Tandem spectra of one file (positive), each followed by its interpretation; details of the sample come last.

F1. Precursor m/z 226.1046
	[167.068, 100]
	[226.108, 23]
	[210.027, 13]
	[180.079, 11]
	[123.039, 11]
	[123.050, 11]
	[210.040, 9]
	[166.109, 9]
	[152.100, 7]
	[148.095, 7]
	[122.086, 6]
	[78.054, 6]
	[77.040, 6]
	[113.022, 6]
Tentative composition C9H17NNaO4+. Elutes at 585 s.
Peaks:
- 113.022 = C3H6NaO3+ (C6H11NO lost)
- 167.068 = C7H12NaO3+ (C2H5NO lost)
- 226.108 = C9H17NNaO4+ precursor

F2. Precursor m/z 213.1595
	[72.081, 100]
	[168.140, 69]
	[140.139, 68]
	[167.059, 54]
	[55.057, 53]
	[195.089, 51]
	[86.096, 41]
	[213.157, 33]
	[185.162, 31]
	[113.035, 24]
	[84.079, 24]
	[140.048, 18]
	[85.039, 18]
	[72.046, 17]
The ion is C11H21N2O2+. Elutes at 582 s.

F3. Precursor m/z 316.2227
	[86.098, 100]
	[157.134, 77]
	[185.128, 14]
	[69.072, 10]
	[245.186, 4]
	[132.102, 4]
Ion C15H30N3O4+, likely [M+H]+ of C15H29N3O4; structure open. Some main peaks are unassigned, so the spectrum may be mixed. Elutes at 581 s.

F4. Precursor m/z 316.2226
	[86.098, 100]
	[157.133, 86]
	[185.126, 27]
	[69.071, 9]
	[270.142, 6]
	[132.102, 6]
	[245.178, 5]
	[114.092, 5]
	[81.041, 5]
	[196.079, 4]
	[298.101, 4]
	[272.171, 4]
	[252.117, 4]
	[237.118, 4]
The ion is C15H30N3O4+. A better scan would help confirm this. Elutes at 584 s.

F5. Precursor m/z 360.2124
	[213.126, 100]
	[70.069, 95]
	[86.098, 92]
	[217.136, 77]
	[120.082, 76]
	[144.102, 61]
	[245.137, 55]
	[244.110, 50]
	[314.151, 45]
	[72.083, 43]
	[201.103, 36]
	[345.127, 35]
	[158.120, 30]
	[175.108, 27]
Fragments with one fitting formula: 86.098 C5H12N+. No formula scored well. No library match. Elutes at 582 s.

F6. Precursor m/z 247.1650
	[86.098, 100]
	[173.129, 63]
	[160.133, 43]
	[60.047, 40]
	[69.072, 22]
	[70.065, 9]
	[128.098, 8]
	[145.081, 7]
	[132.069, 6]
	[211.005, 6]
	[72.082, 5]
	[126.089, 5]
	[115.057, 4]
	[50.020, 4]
Fragments with one fitting formula: 86.098 C5H12N+, 70.065 C4H8N+. Ranked ion formulas (unconfirmed): C11H23N2O4+ 0.39. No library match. Elutes at 583 s.

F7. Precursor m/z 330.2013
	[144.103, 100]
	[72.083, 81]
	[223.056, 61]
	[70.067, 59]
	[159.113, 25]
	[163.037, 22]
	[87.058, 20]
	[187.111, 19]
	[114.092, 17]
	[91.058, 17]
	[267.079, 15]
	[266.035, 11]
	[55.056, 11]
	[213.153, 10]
Tentative composition C15H28N3O5+. Elutes at 587 s.

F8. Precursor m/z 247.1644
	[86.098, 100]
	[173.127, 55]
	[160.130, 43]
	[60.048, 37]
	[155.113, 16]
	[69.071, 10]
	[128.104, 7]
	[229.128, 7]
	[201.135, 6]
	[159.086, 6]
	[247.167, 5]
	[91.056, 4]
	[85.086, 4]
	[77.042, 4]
Fragments with one fitting formula: 86.098 C5H12N+, 69.071 C5H9+. No formula scored well. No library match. Elutes at 582 s.

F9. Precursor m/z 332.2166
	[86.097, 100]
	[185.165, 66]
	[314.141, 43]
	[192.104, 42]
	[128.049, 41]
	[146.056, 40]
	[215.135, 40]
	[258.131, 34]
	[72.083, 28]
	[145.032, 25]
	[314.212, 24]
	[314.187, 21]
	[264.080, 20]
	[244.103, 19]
Tentative composition C15H30N3O5+. Elutes at 584 s.

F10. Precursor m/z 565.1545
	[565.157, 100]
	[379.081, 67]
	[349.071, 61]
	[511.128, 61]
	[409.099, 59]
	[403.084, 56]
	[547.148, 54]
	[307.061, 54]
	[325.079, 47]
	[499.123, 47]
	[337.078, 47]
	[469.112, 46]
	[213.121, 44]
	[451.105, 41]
The ion is C26H29O14+. Class: Flavonoids. Elutes at 585 s.
Peaks:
- 307.061 = C18H11O5+
- 325.079 = C11H17O11+
- 337.078 = C12H17O11+
- 409.099 = C15H21O13+ (C11H8O lost)
- 451.105 = C24H19O9+ (C2H10O5 lost)
- 469.112 = C24H21O10+ (C2H8O4 lost)
- 499.123 = C25H23O11+ (CH6O3 lost)
- 547.148 = C26H27O13+ (H2O lost)
- 565.157 = C26H29O14+ precursor

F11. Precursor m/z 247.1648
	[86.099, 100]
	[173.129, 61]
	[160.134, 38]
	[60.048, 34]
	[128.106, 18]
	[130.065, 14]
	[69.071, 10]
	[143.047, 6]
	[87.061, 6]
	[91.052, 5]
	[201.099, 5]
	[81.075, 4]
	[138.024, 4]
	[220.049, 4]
Fragments with one fitting formula: 69.071 C5H9+. No formula scored well. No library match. Elutes at 581 s.

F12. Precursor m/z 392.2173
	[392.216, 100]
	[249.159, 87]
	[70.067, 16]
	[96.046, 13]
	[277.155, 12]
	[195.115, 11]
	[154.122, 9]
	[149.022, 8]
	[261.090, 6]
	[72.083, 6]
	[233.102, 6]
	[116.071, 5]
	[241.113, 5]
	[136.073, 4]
Ion C20H30N3O5+, likely [M+H]+ of C20H29N3O5; structure open. Class: Carboxylic acids and derivatives. Elutes at 589 s.
Peaks:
- 116.071 = C5H10NO2+
- 154.122 = C9H16NO+
- 249.159 = C14H21N2O2+ (C6H9NO3 lost)
- 277.155 = C15H21N2O3+ (C5H9NO2 lost)
- 392.216 = C20H30N3O5+ precursor

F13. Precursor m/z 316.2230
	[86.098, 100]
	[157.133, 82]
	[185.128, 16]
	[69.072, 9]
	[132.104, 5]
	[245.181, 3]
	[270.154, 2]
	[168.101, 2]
The ion is C15H30N3O4+. A better scan would help confirm this. Some main peaks are unassigned, so the spectrum may be mixed. Elutes at 582 s.

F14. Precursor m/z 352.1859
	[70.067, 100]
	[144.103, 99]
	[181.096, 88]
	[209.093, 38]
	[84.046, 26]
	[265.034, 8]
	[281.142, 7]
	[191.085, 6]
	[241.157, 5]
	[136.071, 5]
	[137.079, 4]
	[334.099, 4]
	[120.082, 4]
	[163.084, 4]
Ion C17H26N3O5+, likely [M+H]+ of C17H25N3O5; structure open. Elutes at 585 s.
Possible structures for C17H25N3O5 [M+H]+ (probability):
- CCOC(=O)C1CCCN1C(=O)C1CCCN1C(=O)C1CCC(=O)N1 (in silico): 0.19
- not listed: 0.81
Peaks:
- 136.071 = C3H10N3O3+
- 144.103 = C7H14NO2+
- 181.096 = C9H13N2O2+ (C8H13NO3 lost)
- 191.085 = C15H11+ (C2H15N3O5 lost)
- 209.093 = C10H13N2O3+ (C7H13NO2 lost)

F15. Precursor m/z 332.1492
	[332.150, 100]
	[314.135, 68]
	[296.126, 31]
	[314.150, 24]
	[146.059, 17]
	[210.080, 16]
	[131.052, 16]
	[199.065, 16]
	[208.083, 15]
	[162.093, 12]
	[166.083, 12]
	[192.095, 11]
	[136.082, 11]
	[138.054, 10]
Tentative composition C18H22NO5+. Elutes at 580 s.

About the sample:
Source given for the study: vinegar
Instrument: Agilent 5977B,  TripleTOF5600
Sample: material: commercial vinegar
Data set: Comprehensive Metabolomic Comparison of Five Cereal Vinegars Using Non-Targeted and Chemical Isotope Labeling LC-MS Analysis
Keywords: GC-MS, LC-MS
